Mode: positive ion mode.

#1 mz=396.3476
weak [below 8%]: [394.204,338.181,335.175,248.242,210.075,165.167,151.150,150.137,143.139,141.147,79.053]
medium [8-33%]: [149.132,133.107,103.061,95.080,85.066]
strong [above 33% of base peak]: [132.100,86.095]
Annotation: Composition C24H46NO3+; not identified further. A better scan would help confirm this. Much of the strong signal is not assigned to this ion. Retention time: 419 s.

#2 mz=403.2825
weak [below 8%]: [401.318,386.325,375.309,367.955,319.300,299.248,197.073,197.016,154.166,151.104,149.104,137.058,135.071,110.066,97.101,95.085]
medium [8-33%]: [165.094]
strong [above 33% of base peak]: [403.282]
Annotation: Best ion formula, uncertain: C23H40NaO4+. A better scan would help confirm this. Retention time: 398 s.

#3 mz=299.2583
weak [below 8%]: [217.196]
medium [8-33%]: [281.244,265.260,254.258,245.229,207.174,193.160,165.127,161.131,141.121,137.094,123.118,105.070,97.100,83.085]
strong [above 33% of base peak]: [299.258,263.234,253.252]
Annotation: Composition C18H35O3+; not identified further. A better scan would help confirm this. Retention time: 426 s.

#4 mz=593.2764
weak [below 8%]: [534.267,492.167 [C30H24N2O5+•],462.228,448.217,430.196 [C25H26N4O3+•],405.206,390.167,388.163 [C23H22N3O3+]]
medium [8-33%]: [533.252 [C33H33N4O3+ loss of C2H4O2],505.216 [C35H27N3O+•],461.231,460.225 [C32H30NO2+ loss of C3H7N3O3],447.213 [C28H31O5+ loss of C7H6N4],446.201,445.199,431.186,417.179 [C25H25N2O4+ loss of C10H12N2O]]
strong [above 33% of base peak]: [593.273 [precursor]]
Annotation: Best ion formula, uncertain: C35H37N4O5+. Likely class: Tetrapyrroles and derivatives. Confidence 0.57. Retention time: 405 s.

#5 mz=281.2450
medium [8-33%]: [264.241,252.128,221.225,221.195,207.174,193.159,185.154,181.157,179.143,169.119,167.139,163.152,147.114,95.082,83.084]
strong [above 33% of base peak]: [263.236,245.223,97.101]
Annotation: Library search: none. No confident formula. Precursor loses 2 H2O to 245.223. Fragments with one fitting formula: 83.084 C6H11+. Retention time: 400 s.

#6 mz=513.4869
weak [below 8%]: [407.206,221.226 [C16H29+],165.158,155.174,142.030,137.130,105.065]
medium [8-33%]: [275.258 [C16H35O3+],258.247,240.238,109.098,97.102 [C7H13+],95.084 [C7H11+],85.100 [C6H13+],83.084,81.069 [C6H9+]]
strong [above 33% of base peak]: [257.247 [C16H33O2+],239.238]
Annotation: Best ion formula, uncertain: C32H65O4+. A better scan would help confirm this. Confidence 0.84. Retention time: 412 s.

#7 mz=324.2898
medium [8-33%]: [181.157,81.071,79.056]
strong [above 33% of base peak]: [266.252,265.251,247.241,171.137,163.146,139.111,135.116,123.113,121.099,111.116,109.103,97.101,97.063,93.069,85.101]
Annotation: Best ion formula, uncertain: C20H38NO2+. Retention time: 420 s.

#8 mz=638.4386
weak [below 8%]: [416.311,332.224,320.231,231.168,227.176,173.130,158.074,147.115,145.108,133.100 [C10H13+]]
medium [8-33%]: [339.264,321.253,201.161,175.143,149.132 [C11H17+],135.117 [C10H15+]]
strong [above 33% of base peak]: [415.303,414.300 [C26H40NO3+]]
Annotation: C39H60NO6+; most likely C39H59NO6 as [M+H]+. No structure assigned. A better scan would help confirm this. Confidence 0.71. Retention time: 400 s.

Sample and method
Species: Homo sapiens
MS platform: maXis
Run details: clinical group: healthy; material: feces; method: reverse phase C18, ESI positive, maXis II; extract: methanol-water (1:1)
Data set: twin study
